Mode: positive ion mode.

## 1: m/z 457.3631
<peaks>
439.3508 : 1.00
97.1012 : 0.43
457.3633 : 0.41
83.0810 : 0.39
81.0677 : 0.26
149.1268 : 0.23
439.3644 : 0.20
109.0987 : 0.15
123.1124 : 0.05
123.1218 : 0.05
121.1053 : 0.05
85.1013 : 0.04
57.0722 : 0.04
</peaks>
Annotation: Neutral losses: H2O to 439.3508. Small ions: 97.1012 C7H13+. Observed at 9.5 min.

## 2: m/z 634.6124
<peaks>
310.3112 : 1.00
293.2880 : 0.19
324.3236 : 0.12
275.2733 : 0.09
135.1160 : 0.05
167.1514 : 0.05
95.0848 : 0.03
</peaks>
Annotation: Ranked ion formulas (unconfirmed): C41H80NO3+ 0.70. The first would be C41H79NO3 as [M+H]+. Assuming C41H80NO3+: assigned ions: 310.3112 C20H40NO+, 275.2733 C20H35+, 135.1160 C10H15+. Observed at 9.5 min.

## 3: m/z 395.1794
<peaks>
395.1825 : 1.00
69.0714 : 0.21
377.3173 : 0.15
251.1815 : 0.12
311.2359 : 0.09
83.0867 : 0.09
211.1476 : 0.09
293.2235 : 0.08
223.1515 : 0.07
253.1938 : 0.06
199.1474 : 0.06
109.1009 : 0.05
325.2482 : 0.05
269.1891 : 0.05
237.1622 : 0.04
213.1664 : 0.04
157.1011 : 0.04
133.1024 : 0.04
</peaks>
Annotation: Small ions: 157.1011 C12H13+, 109.1009 C8H13+, 83.0867 C6H11+. Observed at 9.4 min.

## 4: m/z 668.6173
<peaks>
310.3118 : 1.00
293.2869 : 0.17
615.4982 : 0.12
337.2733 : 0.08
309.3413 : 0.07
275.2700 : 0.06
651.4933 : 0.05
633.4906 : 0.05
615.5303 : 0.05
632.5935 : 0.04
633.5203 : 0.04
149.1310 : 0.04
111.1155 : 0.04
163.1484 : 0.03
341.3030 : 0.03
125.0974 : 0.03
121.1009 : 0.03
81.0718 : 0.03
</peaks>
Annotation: Ion formula probably C41H82NO5+. This scan alone may not settle the call. (p = 0.84). Observed at 9.5 min.
Annotated peaks: 310.3118: C20H40NO+; 337.2733: C21H37O3+; 632.5935: C41H78NO3+

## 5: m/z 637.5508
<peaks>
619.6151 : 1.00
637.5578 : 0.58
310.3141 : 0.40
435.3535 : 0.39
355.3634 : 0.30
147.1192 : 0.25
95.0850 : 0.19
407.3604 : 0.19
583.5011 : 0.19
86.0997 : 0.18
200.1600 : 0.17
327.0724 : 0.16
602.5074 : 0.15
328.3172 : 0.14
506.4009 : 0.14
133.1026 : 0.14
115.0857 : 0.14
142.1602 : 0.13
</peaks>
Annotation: Ion formula probably C38H73N2O5+. Observed at 9.4 min.

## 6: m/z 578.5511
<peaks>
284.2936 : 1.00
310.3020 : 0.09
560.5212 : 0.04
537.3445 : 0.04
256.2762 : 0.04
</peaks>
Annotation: Ranked ion formulas (unconfirmed): C37H72NO3+ 0.67. The first would be C37H71NO3 as [M+H]+. Observed at 9.4 min.

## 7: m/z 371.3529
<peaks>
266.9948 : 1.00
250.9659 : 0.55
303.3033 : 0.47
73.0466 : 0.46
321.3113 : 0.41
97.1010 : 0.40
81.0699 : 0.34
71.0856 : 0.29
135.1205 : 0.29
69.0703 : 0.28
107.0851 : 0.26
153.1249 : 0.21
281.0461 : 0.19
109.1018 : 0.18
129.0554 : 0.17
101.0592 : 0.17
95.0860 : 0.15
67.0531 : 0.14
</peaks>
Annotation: Small ions: 129.0554 C6H9O3+, 109.1018 C8H13+, 107.0851 C8H11+, 97.1010 C7H13+, 95.0860 C7H11+, 81.0699 C6H9+, 71.0856 C5H11+, 69.0703 C5H9+. Observed at 9.5 min.

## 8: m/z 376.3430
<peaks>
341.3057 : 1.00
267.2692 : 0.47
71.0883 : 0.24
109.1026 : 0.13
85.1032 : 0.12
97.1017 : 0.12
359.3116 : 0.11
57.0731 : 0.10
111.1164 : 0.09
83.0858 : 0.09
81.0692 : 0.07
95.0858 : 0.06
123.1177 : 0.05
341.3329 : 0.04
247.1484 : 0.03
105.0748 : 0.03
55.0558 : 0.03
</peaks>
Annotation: Probably MG 18:0, C21H42O4, as [M+NH4]+. (p = 0.70). Observed at 9.5 min.
Annotated peaks: 81.0692: C6H9+; 83.0858: C6H11+; 95.0858: C7H11+; 97.1017: C7H13+; 111.1164: C8H15+; 123.1177: C9H15+; 267.2692: C18H35O+; 341.3057: C21H41O3+

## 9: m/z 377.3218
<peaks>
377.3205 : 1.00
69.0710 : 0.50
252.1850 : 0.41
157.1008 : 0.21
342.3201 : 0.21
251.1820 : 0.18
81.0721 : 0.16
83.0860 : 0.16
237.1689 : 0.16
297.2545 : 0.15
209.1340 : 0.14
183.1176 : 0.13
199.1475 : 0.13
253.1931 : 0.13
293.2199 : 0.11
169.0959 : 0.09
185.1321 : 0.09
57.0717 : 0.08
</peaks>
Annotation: Ion formula probably C28H41+. Observed at 9.5 min.

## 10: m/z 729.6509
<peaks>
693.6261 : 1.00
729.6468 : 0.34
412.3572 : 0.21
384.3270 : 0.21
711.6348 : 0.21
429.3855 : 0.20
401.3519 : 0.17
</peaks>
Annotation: Ion C46H85N2O4+, likely [M+H]+ of C46H84N2O4; structure open. (p = 0.72). Observed at 9.5 min.
Annotated peaks: 384.3270: C26H42NO+; 401.3519: C26H45N2O+; 412.3572: C28H46NO+; 429.3855: C28H49N2O+; 693.6261: C46H81N2O2+; 729.6468: C46H85N2O4+ (precursor)

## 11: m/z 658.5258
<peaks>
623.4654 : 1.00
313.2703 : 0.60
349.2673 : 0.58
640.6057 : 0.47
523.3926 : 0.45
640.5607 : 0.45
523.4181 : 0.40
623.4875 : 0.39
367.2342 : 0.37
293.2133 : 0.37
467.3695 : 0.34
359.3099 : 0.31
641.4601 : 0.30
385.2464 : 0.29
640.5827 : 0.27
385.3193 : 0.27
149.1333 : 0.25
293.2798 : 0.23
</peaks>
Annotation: Neutral losses: H2O + NH3 to 623.4875. Small ions: 149.1333 C11H17+. Observed at 9.4 min.

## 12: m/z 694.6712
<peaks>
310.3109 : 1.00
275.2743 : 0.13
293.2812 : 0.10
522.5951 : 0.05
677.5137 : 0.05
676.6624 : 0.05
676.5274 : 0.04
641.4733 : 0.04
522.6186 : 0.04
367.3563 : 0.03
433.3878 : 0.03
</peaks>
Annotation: Probably Cer 44:1;O3, C44H87NO4, as [M+H]+. This scan alone may not settle the call. (p = 0.73). Observed at 9.5 min.
Annotated peaks: 275.2743: C20H35+; 310.3109: C20H40NO+; 522.5951: C36H76N+; 676.6624: C44H86NO3+

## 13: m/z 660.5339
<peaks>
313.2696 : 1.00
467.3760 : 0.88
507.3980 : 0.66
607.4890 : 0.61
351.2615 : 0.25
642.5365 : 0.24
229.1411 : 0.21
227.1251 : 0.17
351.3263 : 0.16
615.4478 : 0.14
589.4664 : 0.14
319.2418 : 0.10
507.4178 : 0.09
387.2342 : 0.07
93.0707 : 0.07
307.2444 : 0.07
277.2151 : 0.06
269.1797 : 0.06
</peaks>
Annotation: Small ions: 93.0707 C7H9+. Observed at 9.4 min.

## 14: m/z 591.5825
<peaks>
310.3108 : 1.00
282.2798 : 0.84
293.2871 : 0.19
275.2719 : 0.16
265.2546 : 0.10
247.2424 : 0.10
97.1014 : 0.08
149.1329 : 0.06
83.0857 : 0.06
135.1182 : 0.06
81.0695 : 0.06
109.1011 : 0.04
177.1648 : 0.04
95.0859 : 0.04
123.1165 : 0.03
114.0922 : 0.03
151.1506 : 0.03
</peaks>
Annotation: Ion formula probably C38H75N2O2+. (p = 0.68). Observed at 9.4 min.
Annotated peaks: 81.0695: C6H9+; 83.0857: C6H11+; 95.0859: C7H11+; 97.1014: C7H13+; 109.1011: C8H13+; 149.1329: C11H17+; 177.1648: C13H21+; 247.2424: C18H31+; 265.2546: C18H33O+; 275.2719: C20H35+; 282.2798: C18H36NO+; 310.3108: C20H40NO+

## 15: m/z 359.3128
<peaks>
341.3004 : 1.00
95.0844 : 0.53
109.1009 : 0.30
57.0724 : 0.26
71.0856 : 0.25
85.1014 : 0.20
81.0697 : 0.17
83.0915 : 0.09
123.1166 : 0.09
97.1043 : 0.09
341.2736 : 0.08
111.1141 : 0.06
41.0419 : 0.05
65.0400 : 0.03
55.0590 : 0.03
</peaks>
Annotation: Ion formula probably C21H43O4+. This scan alone may not settle the call. (p = 0.87). Observed at 9.5 min.
Annotated peaks: 71.0856: C5H11+; 81.0697: C6H9+; 85.1014: C6H13+; 95.0844: C7H11+; 109.1009: C8H13+; 123.1166: C9H15+

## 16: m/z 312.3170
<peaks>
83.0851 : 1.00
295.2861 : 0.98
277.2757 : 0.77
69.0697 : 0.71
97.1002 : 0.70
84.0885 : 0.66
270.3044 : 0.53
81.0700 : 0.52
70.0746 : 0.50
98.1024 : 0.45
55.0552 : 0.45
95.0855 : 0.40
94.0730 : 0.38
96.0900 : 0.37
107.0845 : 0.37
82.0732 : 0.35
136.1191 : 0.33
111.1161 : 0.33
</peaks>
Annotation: Small ions: 111.1161 C8H15+, 97.1002 C7H13+, 95.0855 C7H11+, 83.0851 C6H11+, 81.0700 C6H9+, 69.0697 C5H9+, 55.0552 C4H7+. Observed at 9.4 min.

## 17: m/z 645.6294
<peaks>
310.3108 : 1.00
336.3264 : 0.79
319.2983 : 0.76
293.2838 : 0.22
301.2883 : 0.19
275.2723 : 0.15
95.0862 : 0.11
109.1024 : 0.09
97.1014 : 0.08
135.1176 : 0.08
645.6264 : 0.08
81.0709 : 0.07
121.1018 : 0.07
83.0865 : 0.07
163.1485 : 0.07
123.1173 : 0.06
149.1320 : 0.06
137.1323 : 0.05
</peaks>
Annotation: Tentatively N-[6-[[(Z)-octadec-9-enoyl]amino]hexyl]octadec-9-enamide, CCCCCCCCC=CCCCCCCCC(=O)NCCCCCCNC(=O)CCCCCCCC=CCCCCCCCC or a related isomer (C42H80N2O2, [M+H]+). This scan alone may not settle the call. (p = 0.64). Observed at 9.4 min.
Annotated peaks: 81.0709: C6H9+; 83.0865: C6H11+; 95.0862: C7H11+; 97.1014: C7H13+; 109.1024: C8H13+; 121.1018: C9H13+; 123.1173: C9H15+; 135.1176: C10H15+; 137.1323: C10H17+; 149.1320: C11H17+; 163.1485: C12H19+; 275.2723: C20H35+; 293.2838: C20H37O+; 301.2883: C22H37+; 310.3108: C20H40NO+; 319.2983: C22H39O+; 336.3264: C22H42NO+; 645.6264: C42H81N2O2+ (precursor)
Ranked candidates for C42H80N2O2 [M+H]+: 0.64 N-[6-[[(Z)-octadec-9-enoyl]amino]hexyl]octadec-9-enamide, CCCCCCCCC=CCCCCCCCC(=O)NCCCCCCNC(=O)CCCCCCCC=CCCCCCCCC; 0.36 none of these

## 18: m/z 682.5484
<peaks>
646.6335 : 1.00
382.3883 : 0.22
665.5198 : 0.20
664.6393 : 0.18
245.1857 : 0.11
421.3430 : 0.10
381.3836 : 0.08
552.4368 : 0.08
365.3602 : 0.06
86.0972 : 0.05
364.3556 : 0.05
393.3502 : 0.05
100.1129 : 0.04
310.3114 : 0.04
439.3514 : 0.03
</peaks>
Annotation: Ion formula C37H72N5O6+; adduct and structure open. This ion alone may not settle the call. Much of the strong signal is not assigned to this ion. Observed at 9.4 min.

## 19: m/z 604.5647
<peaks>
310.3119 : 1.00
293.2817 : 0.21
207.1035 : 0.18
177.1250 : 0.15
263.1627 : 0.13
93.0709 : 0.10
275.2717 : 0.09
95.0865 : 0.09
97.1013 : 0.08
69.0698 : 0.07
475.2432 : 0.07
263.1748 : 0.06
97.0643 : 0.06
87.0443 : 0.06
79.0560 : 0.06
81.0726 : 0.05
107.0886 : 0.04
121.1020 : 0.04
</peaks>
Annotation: Small ions: 97.1013 C7H13+, 95.0865 C7H11+, 93.0709 C7H9+, 87.0443 C4H7O2+, 69.0698 C5H9+. Observed at 9.4 min.

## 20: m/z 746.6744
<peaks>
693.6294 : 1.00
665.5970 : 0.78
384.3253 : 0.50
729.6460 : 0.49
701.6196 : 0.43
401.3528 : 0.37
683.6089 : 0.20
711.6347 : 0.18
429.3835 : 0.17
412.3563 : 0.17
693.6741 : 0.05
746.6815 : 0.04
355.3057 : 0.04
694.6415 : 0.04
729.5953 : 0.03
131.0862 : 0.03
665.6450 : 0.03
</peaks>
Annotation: Ion formula probably C46H88N3O4+. This ion alone may not settle the call. (p = 0.51). Observed at 9.5 min.
Annotated peaks: 384.3253: C26H42NO+; 401.3528: C26H45N2O+; 412.3563: C23H46N3O3+; 429.3835: C28H49N2O+; 665.5970: C44H77N2O2+; 683.6089: C44H79N2O3+; 693.6294: C46H81N2O2+; 701.6196: C44H81N2O4+; 729.6460: C46H85N2O4+; 746.6815: C46H88N3O4+ (precursor)

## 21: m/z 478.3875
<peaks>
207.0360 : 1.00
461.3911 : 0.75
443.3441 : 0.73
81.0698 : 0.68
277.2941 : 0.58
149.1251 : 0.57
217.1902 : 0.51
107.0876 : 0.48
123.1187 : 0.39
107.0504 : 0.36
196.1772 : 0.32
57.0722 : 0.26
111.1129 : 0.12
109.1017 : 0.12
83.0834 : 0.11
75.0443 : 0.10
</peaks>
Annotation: Ion formula C29H52NO4+; adduct and structure open. This scan alone may not settle the call. Much of the strong signal is not assigned to this ion. Observed at 9.4 min.

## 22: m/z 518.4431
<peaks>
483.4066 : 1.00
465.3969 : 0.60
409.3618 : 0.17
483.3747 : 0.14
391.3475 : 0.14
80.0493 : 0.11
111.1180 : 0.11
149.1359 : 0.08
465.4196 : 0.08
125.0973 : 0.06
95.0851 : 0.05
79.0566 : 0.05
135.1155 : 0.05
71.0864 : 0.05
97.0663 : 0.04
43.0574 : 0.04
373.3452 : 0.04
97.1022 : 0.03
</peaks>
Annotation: Neutral losses: H2O + NH3 to 483.4066. Ranked ion formulas (unconfirmed): C29H60NO6+ 0.51. The first would be C29H56O6 as [M+NH4]+. Assuming C29H60NO6+: main product ions: 483.4066 C29H55O5+, 465.3969 C29H53O4+, 373.3452 C26H45O+, 125.0973 C8H13O+, 111.1180 C8H15+, 95.0851 C7H11+, 71.0864 C5H11+. Observed at 9.5 min.

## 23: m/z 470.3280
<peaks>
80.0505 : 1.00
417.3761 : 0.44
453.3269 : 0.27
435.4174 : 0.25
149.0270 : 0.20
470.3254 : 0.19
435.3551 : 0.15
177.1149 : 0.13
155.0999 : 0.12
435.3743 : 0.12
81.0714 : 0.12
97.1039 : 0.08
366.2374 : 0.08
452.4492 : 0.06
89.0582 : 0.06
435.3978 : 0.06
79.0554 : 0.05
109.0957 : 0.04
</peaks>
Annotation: Ion formula C29H44NO4+; adduct and structure open. This scan alone may not settle the call. (p = 0.91). Observed at 9.4 min.
Annotated peaks: 79.0554: C6H7+; 80.0505: C5H6N+; 453.3269: C29H43NO3+•; 470.3254: C29H44NO4+ (precursor)

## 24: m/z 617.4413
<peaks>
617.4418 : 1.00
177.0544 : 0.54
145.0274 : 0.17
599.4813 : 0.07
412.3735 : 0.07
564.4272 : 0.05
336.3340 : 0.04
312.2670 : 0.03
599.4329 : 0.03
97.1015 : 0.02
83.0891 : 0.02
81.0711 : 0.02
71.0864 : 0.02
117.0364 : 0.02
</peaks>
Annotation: Ion C37H61O7+, likely [M+H]+ of C37H60O7; structure open. (p = 0.74). Observed at 9.5 min.
Annotated peaks: 97.1015: C7H13+; 145.0274: C9H5O2+; 177.0544: C10H9O3+; 599.4329: C37H59O6+; 617.4418: C37H61O7+ (precursor)
Ranked candidates: 0.32 COc1cc(C=CC(=O)OCC2COC(=O)CCCCCCCCCCCCCCCCCCCCCCCO2)ccc1O as [M+H]+; 0.09 COc1cc(C=CC(=O)OCCCCCCCCCCCCCCCCCCCCCCCC(=O)OCC(O)CO)ccc1O as [M+H-H2O]+; 0.59 none of these

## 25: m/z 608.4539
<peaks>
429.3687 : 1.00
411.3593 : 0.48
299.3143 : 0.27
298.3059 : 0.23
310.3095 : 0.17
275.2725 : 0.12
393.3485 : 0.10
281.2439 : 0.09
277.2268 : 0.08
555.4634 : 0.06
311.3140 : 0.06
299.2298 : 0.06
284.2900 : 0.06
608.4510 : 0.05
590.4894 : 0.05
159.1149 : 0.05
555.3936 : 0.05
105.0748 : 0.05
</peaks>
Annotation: Ion formula probably C35H62NO7+. This scan alone may not settle the call. Observed at 9.5 min.

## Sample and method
Mass spectrometer: TripleTOF 5600
Run type: pooled QC
Method: positive mode, TripleTOF 5600
Study: Nitrogen deposition soil samples
